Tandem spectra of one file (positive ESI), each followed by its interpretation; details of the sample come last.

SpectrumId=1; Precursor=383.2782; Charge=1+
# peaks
[327.0767,6.7]
[271.1529,5.5] = C14H23O5+ (*c1ccc(OCCOCCOCCOCCO)cc1)
[233.1896,11.8] = C16H25O+ (*CCOc1ccc(C(C)(C)CC(C)(C)C)cc1)
[209.1159,11.2] = C12H17O3+
[197.0600,3.9]
[165.0907,53.5] = C10H13O2+
[133.0858,25.5]
[121.0644,100.0] = C8H9O+
[89.0594,79.0]
[57.0701,58.2] = C4H9+ (*C(C)(C)C)
-> Likely Triton X-45(n=4), CC(C)(C)CC(C)(C)c1ccc(OCCOCCOCCOCCO)cc1 (C22H38O5, [M+H]+). Confidence 0.76. Retention 16.2 min.
Structure candidates for C22H38O5 [M+H]+, most likely first: Triton X-45(n=4), CC(C)(C)CC(C)(C)c1ccc(OCCOCCOCCOCCO)cc1, p=76% | not listed, p=24%

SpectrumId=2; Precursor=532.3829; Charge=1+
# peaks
[277.2154,38.4] = C18H29O2+ (*CCOCCOc1ccc(C(C)(C)CC(C)(C)C)cc1)
[233.1893,28.2] = C16H25O+ (*CCOc1ccc(C(C)(C)CC(C)(C)C)cc1)
[209.1167,11.6] = C12H17O3+
[177.1119,11.5]
[165.0905,34.2] = C10H13O2+
[133.0855,65.8]
[121.0644,29.5] = C8H9O+
[89.0594,100.0]
[87.0438,10.9] = C4H7O2+
[57.0700,41.4] = C4H9+ (*C(C)(C)C)
-> Likely CC(C)(C)CC(C)(C)c1ccc(OCCOCCOCCOCCOCCOCCOCCO)cc1 (C28H50O8, [M+NH4]+). Confidence 0.78. Retention 16.1 min.
Structure candidates for C28H50O8 [M+NH4]+, most likely first: CC(C)(C)CC(C)(C)c1ccc(OCCOCCOCCOCCOCCOCCOCCO)cc1, p=78% | not listed, p=22%

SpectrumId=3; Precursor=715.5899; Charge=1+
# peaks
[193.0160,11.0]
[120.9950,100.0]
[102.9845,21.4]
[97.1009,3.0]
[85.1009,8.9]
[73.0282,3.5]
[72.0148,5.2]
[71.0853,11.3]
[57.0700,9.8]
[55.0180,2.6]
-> Low-mass fragments fit 85.1009 C6H13+, 71.0853 C5H11+, 57.0700 C4H9+. Retention 16.0 min.

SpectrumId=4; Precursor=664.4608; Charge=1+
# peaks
[496.2676,27.3]
[495.2641,57.2]
[439.2019,22.8]
[277.2155,32.2] = C18H29O2+
[233.1891,28.0] = C16H25O+
[133.0855,54.9] = C6H13O3+
[121.0644,15.8] = C8H9O+
[89.0594,100.0] = C4H9O2+
[87.0438,19.2] = C4H7O2+
[57.0700,40.9] = C4H9+
-> Ion formula probably C34H66NO11+. Confidence 0.79. Retention 16.0 min.

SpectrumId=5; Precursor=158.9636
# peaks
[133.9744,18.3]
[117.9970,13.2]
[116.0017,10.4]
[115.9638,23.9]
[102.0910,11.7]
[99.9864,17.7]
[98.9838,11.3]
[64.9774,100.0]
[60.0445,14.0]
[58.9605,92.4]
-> Unknown. Retention 16.1 min.

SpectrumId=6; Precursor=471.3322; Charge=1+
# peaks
[277.2147,18.6] = C18H29O2+
[233.1891,27.7] = C16H25O+
[209.1163,9.4] = C12H17O3+
[165.0905,33.3] = C10H13O2+
[147.0797,11.5] = C10H11O+
[133.0856,39.3]
[121.0644,54.3] = C8H9O+
[89.0594,100.0]
[87.0438,6.2] = C4H7O2+
[57.0700,50.5] = C4H9+
-> [M+H]+ of C26H46O7; best candidate, uncertain: CC(C)(C)CC(C)(C)c1ccc(OCCOCCOCCOCCOCCOCCO)cc1. Confidence 0.56. Retention 16.2 min.
Structure candidates for C26H46O7 [M+H]+, most likely first: CC(C)(C)CC(C)(C)c1ccc(OCCOCCOCCOCCOCCOCCO)cc1, p=56% | not listed, p=44%

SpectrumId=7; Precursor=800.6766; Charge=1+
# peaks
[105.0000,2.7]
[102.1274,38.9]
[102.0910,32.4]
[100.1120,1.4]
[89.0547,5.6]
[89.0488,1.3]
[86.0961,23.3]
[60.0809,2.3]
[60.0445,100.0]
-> Low-mass fragments fit 102.1274 C6H16N+, 102.0910 C5H12NO+, 86.0961 C5H12N+, 60.0445 C2H6NO+. Commonly read as 86.0961 (leucine or isoleucine immonium), though other structures fit. Retention 16.0 min.

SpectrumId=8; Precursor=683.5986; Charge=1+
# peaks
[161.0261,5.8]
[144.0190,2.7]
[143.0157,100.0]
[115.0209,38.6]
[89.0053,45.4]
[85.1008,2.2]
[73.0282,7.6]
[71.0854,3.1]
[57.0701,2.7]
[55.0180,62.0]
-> Candidate ion formulas, none certain: C42H83O4S+ (score 0.11, explains 91%). Low-mass fragments fit 73.0282 C3H5O2+, 55.0180 C3H3O+. Retention 16.2 min.

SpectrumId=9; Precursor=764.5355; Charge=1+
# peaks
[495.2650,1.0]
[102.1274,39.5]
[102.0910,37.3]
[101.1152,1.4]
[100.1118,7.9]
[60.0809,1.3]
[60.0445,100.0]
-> Low-mass fragments fit 102.1274 C6H16N+, 102.0910 C5H12NO+, 100.1118 C6H14N+, 60.0445 C2H6NO+. Retention 16.2 min.

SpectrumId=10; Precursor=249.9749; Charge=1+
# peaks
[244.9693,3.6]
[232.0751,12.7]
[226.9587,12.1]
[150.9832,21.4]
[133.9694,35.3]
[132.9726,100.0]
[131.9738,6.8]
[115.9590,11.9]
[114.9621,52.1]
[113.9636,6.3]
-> Reads as inorganic or metal-containing ion. Confidence 0.80. Retention 16.1 min.

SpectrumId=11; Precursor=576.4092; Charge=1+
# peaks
[278.2187,11.1]
[277.2155,31.8] = C18H29O2+ (*CCOCCOc1ccc(C(C)(C)CC(C)(C)C)cc1)
[233.1893,26.2] = C16H25O+ (*CCOc1ccc(C(C)(C)CC(C)(C)C)cc1)
[165.0905,22.8] = C10H13O2+
[147.0800,9.9] = C10H11O+
[133.0855,62.2] = C6H13O3+ (*CCOCCOCCO)
[121.0644,23.0] = C8H9O+
[89.0594,100.0] = C4H9O2+ (*CCOCCO)
[87.0438,12.1] = C4H7O2+
[57.0700,40.6] = C4H9+ (*C(C)(C)C)
-> Likely Anapoe-X-114, CC(C)(C)CC(C)(C)c1ccc(OCCOCCOCCOCCOCCOCCOCCOCCO)cc1 (C30H54O9, [M+NH4]+). Likely class: Benzene and substituted derivatives. Confidence 0.72. Retention 16.2 min.
Structure candidates for C30H54O9 [M+NH4]+, most likely first: Anapoe-X-114, CC(C)(C)CC(C)(C)c1ccc(OCCOCCOCCOCCOCCOCCOCCOCCO)cc1, p=72% | not listed, p=28%

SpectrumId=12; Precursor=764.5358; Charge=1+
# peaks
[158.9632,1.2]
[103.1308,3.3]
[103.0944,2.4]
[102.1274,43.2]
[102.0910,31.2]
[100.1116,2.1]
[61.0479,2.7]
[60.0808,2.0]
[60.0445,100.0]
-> Low-mass fragments fit 102.1274 C6H16N+, 102.0910 C5H12NO+, 60.0445 C2H6NO+. Retention 16.0 min.

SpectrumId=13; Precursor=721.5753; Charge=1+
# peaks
[721.5806,6.9] = C42H82NaO5S+ (precursor)
[607.3867,1.8]
[551.3268,11.1]
[495.2635,16.8]
[398.2773,7.4]
[397.2733,100.0] = C21H42NaO3S+
[347.2898,4.0] = C21H40NaO2+
[71.9429,25.0]
[60.0808,21.2]
[59.0603,1.8]
-> Ion formula probably C42H82NaO5S+. This ion alone may not settle the call. Confidence 0.71. Retention 16.1 min.

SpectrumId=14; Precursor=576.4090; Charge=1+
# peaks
[277.2154,40.9] = C18H29O2+
[233.1891,29.8] = C16H25O+
[177.1117,10.9] = C8H17O4+
[165.0905,21.9] = C10H13O2+
[147.0800,9.1] = C10H11O+
[133.0855,63.8] = C6H13O3+
[121.0644,23.1] = C8H9O+
[89.0594,100.0] = C4H9O2+
[87.0438,14.0] = C4H7O2+
[57.0700,40.9] = C4H9+
-> Tentatively Anapoe-X-114, CC(C)(C)CC(C)(C)c1ccc(OCCOCCOCCOCCOCCOCCOCCOCCO)cc1 or a related isomer (C30H54O9, [M+NH4]+). Confidence 0.52. Retention 16.1 min.
Structure candidates for C30H54O9 [M+NH4]+, most likely first: Anapoe-X-114, CC(C)(C)CC(C)(C)c1ccc(OCCOCCOCCOCCOCCOCCOCCOCCO)cc1, p=38% | CCCCCCCCc1ccc(OCCOCCOCCOCCOCCOCCOCCOCCO)cc1, p=11% | not listed, p=51%

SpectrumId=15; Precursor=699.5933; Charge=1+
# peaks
[143.0158,9.8] = C6H7O2S+
[105.0002,100.0] = C3H5O2S+
[97.1009,9.0] = C7H13+
[85.1009,28.8] = C6H13+
[83.0853,7.2] = C6H11+
[77.0053,5.8] = C2H5OS+
[73.0282,17.1] = C3H5O2+
[71.0854,36.7] = C5H11+
[69.0698,6.0] = C5H9+
[57.0700,32.4] = C4H9+
-> Ion formula probably C42H83O5S+. Confidence 0.72. Retention 16.1 min.

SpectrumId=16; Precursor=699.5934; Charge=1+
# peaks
[143.0157,33.0] = C6H7O2S+
[115.0208,9.9] = C5H7OS+
[105.0002,100.0] = C3H5O2S+
[97.1008,7.5] = C7H13+
[89.0052,13.3] = C3H5OS+
[85.1009,27.2] = C6H13+
[73.0282,19.1] = C3H5O2+
[71.0853,39.6] = C5H11+
[57.0700,35.0] = C4H9+
[55.0180,16.0] = C3H3O+
-> Ion formula probably C42H83O5S+. This scan alone may not settle the call. Confidence 0.71. Retention 16.0 min.
Structure candidates for C42H82O5S [M+H]+, most likely first: octadecyl 3-(3-octadecoxy-3-oxopropyl)sulfinylpropanoate, CCCCCCCCCCCCCCCCCCOC(=O)CCS(=O)CCC(=O)OCCCCCCCCCCCCCCCCCC, p=17% | not listed, p=83%

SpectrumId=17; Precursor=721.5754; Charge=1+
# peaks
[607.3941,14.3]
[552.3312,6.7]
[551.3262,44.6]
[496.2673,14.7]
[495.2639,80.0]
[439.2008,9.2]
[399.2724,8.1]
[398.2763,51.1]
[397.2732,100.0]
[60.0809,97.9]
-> Ion formula probably C42H82NaO5S+. This ion alone may not settle the call. Much of the strong signal is not assigned to this ion. Retention 16.0 min.

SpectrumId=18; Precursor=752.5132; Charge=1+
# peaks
[277.2154,29.0] = C18H29O2+ (*CCOCCOc1ccc(C(C)(C)CC(C)(C)C)cc1)
[233.1893,27.6] = C16H25O+ (*CCOc1ccc(C(C)(C)CC(C)(C)C)cc1)
[177.1119,7.9] = C8H17O4+ (*CCOCCOCCOCCO)
[165.0906,9.5] = C10H13O2+
[147.0800,10.3] = C10H11O+
[133.0855,52.3] = C6H13O3+ (*CCOCCOCCO)
[121.0645,11.8] = C8H9O+
[89.0594,100.0] = C4H9O2+ (*CCOCCO)
[87.0438,21.7] = C4H7O2+
[57.0700,36.5] = C4H9+ (*C(C)(C)C)
-> Likely CC(C)(C)CC(C)(C)c1ccc(OCCOCCOCCOCCOCCOCCOCCOCCOCCOCCOCCOCCO)cc1 (C38H70O13, [M+NH4]+). Likely class: Benzene and substituted derivatives. Confidence 0.75. Retention 16.0 min.
Structure candidates for C38H70O13 [M+NH4]+, most likely first: CC(C)(C)CC(C)(C)c1ccc(OCCOCCOCCOCCOCCOCCOCCOCCOCCOCCOCCOCCO)cc1, p=75% | CCCCCCCCc1ccc(OCCOCCOCCOCCOCCOCCOCCOCCOCCOCCOCCOCCO)cc1, p=4% | not listed, p=21%

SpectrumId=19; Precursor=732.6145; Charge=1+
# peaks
[211.0263,3.0]
[193.0159,18.0] = C6H9O5S+
[121.9989,3.3]
[120.9950,100.0] = C3H5O3S+
[102.9845,17.4] = C3H3O2S+
[97.1008,2.8]
[85.1009,9.5] = C6H13+
[73.0282,2.8]
[71.0853,12.2] = C5H11+
[57.0700,9.3] = C4H9+
-> Ion formula probably C42H86NO6S+. Confidence 0.68. Retention 16.1 min.
Structure candidates for C42H82O6S [M+NH4]+, most likely first: octadecyl 3-(3-octadecoxy-3-oxopropyl)sulfonylpropanoate, CCCCCCCCCCCCCCCCCCOC(=O)CCS(=O)(=O)CCC(=O)OCCCCCCCCCCCCCCCCCC, p=24% | not listed, p=76%

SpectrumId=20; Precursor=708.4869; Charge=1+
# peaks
[277.2153,31.3] = C18H29O2+ (*CCOCCOc1ccc(C(C)(C)CC(C)(C)C)cc1)
[233.1892,30.8] = C16H25O+ (*CCOc1ccc(C(C)(C)CC(C)(C)C)cc1)
[177.1118,8.9] = C8H17O4+ (*CCOCCOCCOCCO)
[165.0907,11.1] = C10H13O2+
[147.0799,11.0] = C10H11O+
[133.0855,58.2] = C6H13O3+ (*CCOCCOCCO)
[121.0643,15.4] = C8H9O+
[89.0594,100.0] = C4H9O2+ (*CCOCCO)
[87.0437,21.2] = C4H7O2+
[57.0700,40.8] = C4H9+ (*C(C)(C)C)
-> Likely Octoxynol-11, CC(C)(C)CC(C)(C)c1ccc(OCCOCCOCCOCCOCCOCCOCCOCCOCCOCCOCCO)cc1 (C36H66O12, [M+NH4]+). Confidence 0.76. Retention 16.0 min.
Structure candidates for C36H66O12 [M+NH4]+, most likely first: Octoxynol-11, CC(C)(C)CC(C)(C)c1ccc(OCCOCCOCCOCCOCCOCCOCCOCCOCCOCCOCCO)cc1, p=76% | CCCCCCCCc1ccc(OCCOCCOCCOCCOCCOCCOCCOCCOCCOCCOCCO)cc1, p=3% | not listed, p=21%

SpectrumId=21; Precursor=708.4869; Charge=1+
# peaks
[278.2182,8.2]
[277.2154,30.2] = C18H29O2+ (*CCOCCOc1ccc(C(C)(C)CC(C)(C)C)cc1)
[233.1894,30.3] = C16H25O+ (*CCOc1ccc(C(C)(C)CC(C)(C)C)cc1)
[165.0904,12.3] = C10H13O2+
[147.0801,10.3] = C10H11O+
[133.0855,53.0] = C6H13O3+ (*CCOCCOCCO)
[121.0644,15.9] = C8H9O+
[89.0594,100.0] = C4H9O2+ (*CCOCCO)
[87.0439,21.1] = C4H7O2+
[57.0700,43.5] = C4H9+ (*C(C)(C)C)
-> Likely Octoxynol-11, CC(C)(C)CC(C)(C)c1ccc(OCCOCCOCCOCCOCCOCCOCCOCCOCCOCCOCCO)cc1 (C36H66O12, [M+NH4]+). Confidence 0.76. Retention 16.1 min.
Structure candidates for C36H66O12 [M+NH4]+, most likely first: Octoxynol-11, CC(C)(C)CC(C)(C)c1ccc(OCCOCCOCCOCCOCCOCCOCCOCCOCCOCCOCCO)cc1, p=76% | CCCCCCCCc1ccc(OCCOCCOCCOCCOCCOCCOCCOCCOCCOCCOCCO)cc1, p=3% | not listed, p=21%

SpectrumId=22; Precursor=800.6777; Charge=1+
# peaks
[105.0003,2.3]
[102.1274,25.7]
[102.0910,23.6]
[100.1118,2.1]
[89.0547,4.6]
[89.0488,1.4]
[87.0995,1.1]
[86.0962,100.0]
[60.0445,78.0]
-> Low-mass fragments fit 102.1274 C6H16N+, 102.0910 C5H12NO+, 86.0962 C5H12N+, 60.0445 C2H6NO+. Commonly read as 86.0962 (leucine or isoleucine immonium), though other structures fit. Retention 16.2 min.

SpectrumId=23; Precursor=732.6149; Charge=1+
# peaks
[211.0263,2.4]
[193.0160,19.9] = C6H9O5S+
[120.9950,100.0] = C3H5O3S+
[102.9845,15.7] = C3H3O2S+
[97.1006,3.1]
[85.1009,9.5] = C6H13+
[73.0281,3.0]
[71.0854,11.7] = C5H11+
[57.0700,8.7] = C4H9+
[55.0180,2.6]
-> Ion formula probably C42H86NO6S+. Confidence 0.68. Retention 16.0 min.
Structure candidates for C42H82O6S [M+NH4]+, most likely first: octadecyl 3-(3-octadecoxy-3-oxopropyl)sulfonylpropanoate, CCCCCCCCCCCCCCCCCCOC(=O)CCS(=O)(=O)CCC(=O)OCCCCCCCCCCCCCCCCCC, p=24% | not listed, p=76%

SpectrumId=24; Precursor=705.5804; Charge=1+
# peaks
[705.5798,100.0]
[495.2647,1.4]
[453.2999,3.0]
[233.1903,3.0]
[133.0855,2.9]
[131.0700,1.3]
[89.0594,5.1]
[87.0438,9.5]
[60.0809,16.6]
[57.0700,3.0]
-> Low-mass fragments fit 133.0855 C6H13O3+, 131.0700 C6H11O3+, 89.0594 C4H9O2+, 87.0438 C4H7O2+, 60.0809 C3H10N+, 57.0700 C4H9+. Commonly read as 133.0855 (polyethylene glycol unit), 89.0594 (polyethylene glycol unit), though other structures fit. Retention 16.1 min.

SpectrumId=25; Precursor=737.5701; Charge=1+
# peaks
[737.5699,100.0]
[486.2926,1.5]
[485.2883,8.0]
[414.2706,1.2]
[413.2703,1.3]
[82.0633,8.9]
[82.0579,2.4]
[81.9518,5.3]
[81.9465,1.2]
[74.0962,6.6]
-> Low-mass fragments fit 74.0962 C4H12N+. Retention 16.0 min.

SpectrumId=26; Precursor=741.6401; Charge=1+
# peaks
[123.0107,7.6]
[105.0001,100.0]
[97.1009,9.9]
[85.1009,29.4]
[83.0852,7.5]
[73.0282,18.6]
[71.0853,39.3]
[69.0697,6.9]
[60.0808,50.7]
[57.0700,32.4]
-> Low-mass fragments fit 97.1009 C7H13+, 85.1009 C6H13+, 83.0852 C6H11+, 73.0282 C3H5O2+, 71.0853 C5H11+, 69.0697 C5H9+, 60.0808 C3H10N+, 57.0700 C4H9+. Retention 16.0 min.

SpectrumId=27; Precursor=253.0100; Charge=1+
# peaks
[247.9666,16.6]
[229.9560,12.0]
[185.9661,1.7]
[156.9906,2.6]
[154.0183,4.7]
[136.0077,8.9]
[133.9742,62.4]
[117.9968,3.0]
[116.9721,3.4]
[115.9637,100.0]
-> Reads as inorganic or metal-containing ion. Confidence 0.80. Retention 16.1 min.

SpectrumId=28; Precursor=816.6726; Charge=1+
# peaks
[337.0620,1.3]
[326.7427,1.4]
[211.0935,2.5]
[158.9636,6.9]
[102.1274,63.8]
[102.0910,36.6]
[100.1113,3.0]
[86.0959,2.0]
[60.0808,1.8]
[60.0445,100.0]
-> Low-mass fragments fit 102.1274 C6H16N+, 102.0910 C5H12NO+, 60.0445 C2H6NO+. Retention 16.1 min.

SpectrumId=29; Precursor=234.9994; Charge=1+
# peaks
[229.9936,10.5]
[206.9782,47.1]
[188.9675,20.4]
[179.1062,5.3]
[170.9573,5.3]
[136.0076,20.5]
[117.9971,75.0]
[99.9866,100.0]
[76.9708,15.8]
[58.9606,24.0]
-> Reads as inorganic or metal-containing ion. Confidence 0.80. Retention 16.1 min.

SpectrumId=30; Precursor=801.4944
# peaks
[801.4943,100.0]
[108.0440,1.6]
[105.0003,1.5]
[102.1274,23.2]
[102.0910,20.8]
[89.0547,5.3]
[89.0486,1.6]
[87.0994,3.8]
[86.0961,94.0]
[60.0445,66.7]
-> Low-mass fragments fit 102.1274 C6H16N+, 102.0910 C5H12NO+, 86.0961 C5H12N+, 60.0445 C2H6NO+. Commonly read as 86.0961 (leucine or isoleucine immonium), though other structures fit. Retention 16.1 min.

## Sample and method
Organism: Staphylococcus aureus
Acquired on: Q Exactive Plus
Material: purified lipoprotein Lpl1 tryptic digest
Extract: trypsin digest in MeOH/H2O 1:1
Strain: SA113
Dataset: Staphylococcus aureus lipopeptides
MassIVE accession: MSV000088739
